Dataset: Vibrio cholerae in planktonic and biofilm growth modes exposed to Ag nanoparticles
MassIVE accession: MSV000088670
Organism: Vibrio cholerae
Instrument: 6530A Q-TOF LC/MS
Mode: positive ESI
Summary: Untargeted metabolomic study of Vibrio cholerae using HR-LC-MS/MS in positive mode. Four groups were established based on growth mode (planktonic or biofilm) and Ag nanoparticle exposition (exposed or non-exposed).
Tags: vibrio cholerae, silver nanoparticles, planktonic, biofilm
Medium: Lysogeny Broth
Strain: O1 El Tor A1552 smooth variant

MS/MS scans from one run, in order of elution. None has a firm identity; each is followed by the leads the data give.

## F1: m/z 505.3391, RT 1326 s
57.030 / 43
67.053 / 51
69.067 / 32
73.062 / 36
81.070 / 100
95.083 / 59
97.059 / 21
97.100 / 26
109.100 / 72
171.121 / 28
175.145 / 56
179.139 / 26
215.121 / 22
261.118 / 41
Fragments with one fitting formula: 97.100 C7H13+.

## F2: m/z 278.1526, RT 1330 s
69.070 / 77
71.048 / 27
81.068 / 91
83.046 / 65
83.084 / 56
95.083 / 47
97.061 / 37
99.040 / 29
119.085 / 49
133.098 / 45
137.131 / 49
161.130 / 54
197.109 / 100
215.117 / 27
Mass differences fit C2H8NO4P to 137.131. Fragments with one fitting formula: 83.084 C6H11+, 69.070 C5H9+.

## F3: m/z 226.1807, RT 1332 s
55.053 / 84 "C4H7+"
57.070 / 23 "C4H9+"
72.076 / 25
81.068 / 34 "C6H9+"
97.099 / 24 "C7H13+"
107.081 / 29
108.082 / 28 "C7H10N+"
111.080 / 58 "C7H11O+"
131.088 / 25
163.150 / 36
180.172 / 100 "C12H22N+ loss of CH2O2"
181.160 / 35
198.189 / 27
208.170 / 35 "C13H22NO+ loss of H2O"
C13H24NO2+; most likely C13H23NO2 as [M+H]+. No structure assigned.

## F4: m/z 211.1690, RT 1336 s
55.057 / 26
57.067 / 21
67.054 / 49 "C5H7+"
69.070 / 33 "C5H9+"
81.069 / 46 "C6H9+"
83.052 / 14
83.082 / 30
93.068 / 11 "C7H9+"
95.044 / 17
95.084 / 100 "C7H11+"
109.100 / 25 "C8H13+"
119.085 / 25
123.086 / 10
133.101 / 12 "C10H13+ loss of C3H10O2"
Composition C13H23O2+; not identified further. A better scan would help confirm this.

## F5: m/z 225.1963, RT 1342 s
53.039 / 9 "C4H5+"
55.052 / 22
69.068 / 10
79.053 / 16 "C6H7+"
81.068 / 45
82.065 / 13 "C5H8N+"
93.067 / 12
95.082 / 18
107.080 / 13
110.093 / 29
124.105 / 22
180.172 / 100 "C12H22N+ loss of CH3NO"
190.157 / 10 "C13H20N+ loss of H2O + NH3"
208.171 / 36 "C13H22NO+ loss of NH3"
Composition C13H25N2O+; not identified further. A better scan would help confirm this.

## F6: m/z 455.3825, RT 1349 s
67.053 / 26 "C5H7+"
69.068 / 25
81.069 / 50 "C6H9+"
83.082 / 62
85.062 / 19
93.068 / 30 "C7H9+"
95.085 / 100 "C7H11+"
97.101 / 19 "C7H13+"
109.100 / 31 "C8H13+"
151.148 / 21 "C11H19+"
175.146 / 42 "C13H19+"
193.158 / 30 "C13H21O+"
211.170 / 18 "C13H23O2+"
228.188 / 19
Ion formula probably C26H51N2O4+. This spectrum alone may not be enough to confirm it.

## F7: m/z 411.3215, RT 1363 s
81.067 / 6
95.084 / 15 "C7H11+"
97.099 / 6
111.113 / 5
133.098 / 9 "C5H13N2O2+"
166.123 / 6 "C10H16NO+"
168.135 / 8
175.142 / 6 "C8H19N2O2+"
182.154 / 23 "C11H20NO+"
196.171 / 15 "C12H22NO+"
209.199 / 7 "C13H25N2+"
210.184 / 100 "C13H24NO+"
227.209 / 5 "C13H27N2O+"
228.192 / 5
Ion formula probably C23H43N2O4+. A better scan would help confirm this.

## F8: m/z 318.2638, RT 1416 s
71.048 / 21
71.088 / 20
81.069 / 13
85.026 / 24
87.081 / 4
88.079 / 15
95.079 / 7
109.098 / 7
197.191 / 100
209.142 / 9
Ranked ion formulas (unconfirmed): C17H36NO4+, score 0.36.

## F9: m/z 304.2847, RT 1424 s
55.056 / 20
67.054 / 13 "C5H7+"
74.058 / 8
81.068 / 6 "C6H9+"
88.074 / 16 "C4H10NO+"
114.092 / 26 "C6H12NO+"
118.087 / 100 "C5H12NO2+"
200.136 / 9
215.140 / 5
286.267 / 8
304.281 / 22 "precursor"
Ion formula probably C17H38NO3+.

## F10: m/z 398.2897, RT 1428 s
55.048 / 7
56.050 / 15 "C3H6N+"
57.067 / 6
67.054 / 5 "C5H7+"
69.068 / 6
72.042 / 5
95.087 / 7 "C7H11+"
109.100 / 10 "C8H13+"
111.115 / 4
119.082 / 6
125.098 / 5
154.122 / 100 "C9H16NO+"
172.131 / 57 "C9H18NO2+"
173.125 / 6
C22H40NO5+; most likely C22H39NO5 as [M+H]+. No structure assigned. A better scan would help confirm this.

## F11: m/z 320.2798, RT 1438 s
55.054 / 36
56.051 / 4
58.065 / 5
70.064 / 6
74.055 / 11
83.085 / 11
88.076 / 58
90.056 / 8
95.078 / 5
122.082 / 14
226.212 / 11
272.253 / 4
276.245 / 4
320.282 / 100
Ranked ion formulas (unconfirmed): C17H38NO4+, score 0.56. Under C17H38NO4+: main product ions: 83.085 C6H11+, 55.054 C4H7+.

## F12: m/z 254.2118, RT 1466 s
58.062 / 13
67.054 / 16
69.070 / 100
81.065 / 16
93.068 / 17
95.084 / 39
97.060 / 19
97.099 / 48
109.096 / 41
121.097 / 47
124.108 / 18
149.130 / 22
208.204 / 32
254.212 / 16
Composition C15H28NO2+; not identified further. Much of the strong signal is not assigned to this ion.

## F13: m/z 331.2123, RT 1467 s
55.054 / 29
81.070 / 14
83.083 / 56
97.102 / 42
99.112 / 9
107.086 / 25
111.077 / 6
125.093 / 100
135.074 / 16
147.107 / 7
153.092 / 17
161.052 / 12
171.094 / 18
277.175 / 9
Fragments with one fitting formula: 107.086 C8H11+, 97.102 C7H13+, 81.070 C6H9+, 55.054 C4H7+.

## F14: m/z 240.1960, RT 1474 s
55.055 / 44 "C4H7+"
67.055 / 56 "C5H7+"
69.066 / 12
79.051 / 32
81.068 / 27 "C6H9+"
93.070 / 31 "C7H9+"
95.083 / 100
105.068 / 14 "C8H9+"
107.081 / 19
109.063 / 20 "C7H9O+"
109.095 / 16
111.073 / 11
121.100 / 31 "C9H13+"
135.114 / 11
Composition C14H26NO2+; not identified further. A better scan would help confirm this.

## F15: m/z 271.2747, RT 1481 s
58.067 / 10
72.078 / 17
83.085 / 7 "C6H11+"
95.082 / 5
99.078 / 10
124.110 / 4
133.099 / 14 "C10H13+"
147.118 / 7 "C11H15+"
152.144 / 4
157.110 / 19
240.231 / 100 "C15H30NO+ loss of CH5N"
271.272 / 6 "precursor"
C16H35N2O+; most likely C16H34N2O as [M+H]+. No structure assigned. A better scan would help confirm this.

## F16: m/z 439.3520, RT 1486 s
67.051 / 5
69.067 / 13
79.052 / 5
97.099 / 8
109.100 / 6 "C8H13+"
119.084 / 8 "C9H11+"
177.117 / 8
192.172 / 6
196.169 / 9 "C12H22NO+"
210.134 / 8
210.184 / 100 "C13H24NO+"
213.192 / 6
227.213 / 17 "C13H27N2O+"
404.309 / 6
Ion formula probably C25H47N2O4+. A better scan would help confirm this.
Structure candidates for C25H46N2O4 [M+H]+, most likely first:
- CCCC(=O)C(O)C(CC1CCCCC1)NC(=O)C(CC(C)C)NC(=O)CCC(C)C, p=24%
- C=C(OC(C)C(=O)CC)C(CC(C)C)N(C)C(=O)CNC(=O)C(CC(C)C)C(C)CC, p=17%
- CC(C)CCC(=O)NC(CC(C)C)C(=O)NC(CC1CCCCC1)C(O)C(=O)C(C)C, p=11%
- not listed, p=48%

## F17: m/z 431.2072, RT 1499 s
53.037 / 12 "C4H5+"
77.039 / 4
79.054 / 4 "C6H7+"
83.047 / 6 "C5H7O+"
85.031 / 3
95.089 / 5
105.067 / 4
125.053 / 6
125.090 / 9
133.064 / 100 "C9H9O+"
151.073 / 14
263.208 / 39
C24H31O7+; most likely C24H30O7 as [M+H]+. No structure assigned. Likely class: Benzene and substituted derivatives. A better scan would help confirm this.

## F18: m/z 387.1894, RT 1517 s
53.038 / 5 "C4H5+"
55.052 / 6
57.071 / 32 "C4H9+"
71.051 / 37
83.049 / 39 "C5H7O+"
101.060 / 7 "C5H9O2+"
127.052 / 6 "C10H7+"
129.062 / 6
147.081 / 4 "C10H11O+"
175.015 / 100
231.078 / 9
275.060 / 12
305.110 / 6 "C15H17N2O5+ loss of C6H10"
331.128 / 37 "C17H19N2O5+ loss of C4H8"
Ion formula probably C21H27N2O5+. A better scan would help confirm this.

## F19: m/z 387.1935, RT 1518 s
57.067 / 13
69.074 / 8
71.048 / 8 "C4H7O+"
83.051 / 25
83.076 / 7
93.065 / 7 "C2H9N2O2+"
101.057 / 4
135.118 / 4
175.015 / 100
207.102 / 6 "C12H15O3+"
227.044 / 4
231.080 / 21
275.064 / 22 "C13H11N2O5+"
331.129 / 48 "C17H19N2O5+ loss of C4H8"
Ion formula probably C21H27N2O5+.

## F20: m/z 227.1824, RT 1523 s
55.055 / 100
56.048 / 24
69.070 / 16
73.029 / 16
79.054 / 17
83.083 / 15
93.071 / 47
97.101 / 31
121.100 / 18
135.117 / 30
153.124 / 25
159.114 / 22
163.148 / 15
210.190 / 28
Fragments with one fitting formula: 135.117 C10H15+, 97.101 C7H13+, 83.083 C6H11+, 69.070 C5H9+, 55.055 C4H7+.

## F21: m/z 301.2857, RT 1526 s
57.073 / 5
58.060 / 4
71.079 / 16
88.081 / 3
97.066 / 10 "C6H9O+"
136.086 / 4
155.109 / 14
183.170 / 5
195.116 / 7
240.231 / 100 "C15H30NO+ loss of C2H7NO"
240.783 / 5
240.862 / 6
240.890 / 5
C17H37N2O2+; most likely C17H36N2O2 as [M+H]+. No structure assigned.
Structure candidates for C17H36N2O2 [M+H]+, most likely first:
- lauramidopropyl dimethylamine oxide, CCCCCCCCCCCC(=O)NCCC[N+](C)(C)[O-], p=44%
- not listed, p=56%

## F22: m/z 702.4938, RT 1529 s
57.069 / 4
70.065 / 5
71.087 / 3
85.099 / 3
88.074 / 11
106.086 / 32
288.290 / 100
Fragments with one fitting formula: 106.086 C4H12NO2+, 88.074 C4H10NO+, 70.065 C4H8N+. Ranked ion formulas (unconfirmed): C41H68NO8+, score 0.26; C39H69NNaO8+, score 0.12.

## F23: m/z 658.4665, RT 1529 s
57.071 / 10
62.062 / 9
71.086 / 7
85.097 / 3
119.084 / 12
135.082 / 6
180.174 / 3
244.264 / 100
Fragments with one fitting formula: 71.086 C5H11+, 57.071 C4H9+.

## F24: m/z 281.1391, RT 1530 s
55.016 / 23 "C3H3O+"
57.030 / 15
57.072 / 11
65.038 / 14 "C5H5+"
69.037 / 62
81.069 / 30 "C6H9+"
83.046 / 12
85.026 / 25
87.042 / 12
91.058 / 11
105.067 / 23
107.085 / 83 "C8H11+"
119.087 / 22
135.079 / 100 "C9H11O+"
Ion formula probably C15H21O5+. Another ion of the same compound would help confirm this.

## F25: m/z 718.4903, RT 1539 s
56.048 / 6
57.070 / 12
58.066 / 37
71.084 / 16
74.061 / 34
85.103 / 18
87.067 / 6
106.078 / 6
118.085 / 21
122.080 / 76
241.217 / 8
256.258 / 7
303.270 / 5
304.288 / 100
Fragments with one fitting formula: 122.080 C4H12NO3+, 118.085 C5H12NO2+, 74.061 C3H8NO+, 71.084 C5H11+, 58.066 C3H8N+, 57.070 C4H9+, 56.048 C3H6N+.

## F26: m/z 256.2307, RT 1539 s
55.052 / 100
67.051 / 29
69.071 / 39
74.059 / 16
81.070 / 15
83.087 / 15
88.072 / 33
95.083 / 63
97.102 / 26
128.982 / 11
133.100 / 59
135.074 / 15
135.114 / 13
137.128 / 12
Fragments with one fitting formula: 97.102 C7H13+, 83.087 C6H11+, 69.071 C5H9+, 55.052 C4H7+.

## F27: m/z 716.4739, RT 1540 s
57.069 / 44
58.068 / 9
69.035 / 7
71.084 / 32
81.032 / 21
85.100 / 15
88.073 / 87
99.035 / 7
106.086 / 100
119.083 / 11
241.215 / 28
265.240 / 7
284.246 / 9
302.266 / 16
Fragments with one fitting formula: 106.086 C4H12NO2+, 85.100 C6H13+, 71.084 C5H11+, 69.035 C4H5O+, 57.069 C4H9+.

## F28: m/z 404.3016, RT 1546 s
57.071 / 7 "C4H9+"
67.050 / 6
71.086 / 9 "C5H11+"
74.058 / 4
88.079 / 4
99.041 / 21
101.027 / 12
104.068 / 12
122.085 / 5
138.094 / 5
145.050 / 100 "C6H9O4+"
211.121 / 7
356.285 / 4
404.300 / 6 "precursor"
Ion formula probably C21H42NO6+. A better scan would help confirm this.

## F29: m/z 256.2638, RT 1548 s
55.055 / 3
69.071 / 6 "C5H9+"
71.088 / 13
74.060 / 8 "C3H8NO+"
79.053 / 6 "C6H7+"
88.075 / 100 "C4H10NO+"
97.100 / 6 "C7H13+"
256.263 / 14 "precursor"
Likely Palmitamide, CCCCCCCCCCCCCCCC(N)=O or a close isomer (C16H33NO, [M+H]+).
Structure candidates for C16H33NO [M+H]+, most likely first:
- Palmitamide, CCCCCCCCCCCCCCCC(N)=O, p=37%
- not listed, p=63%
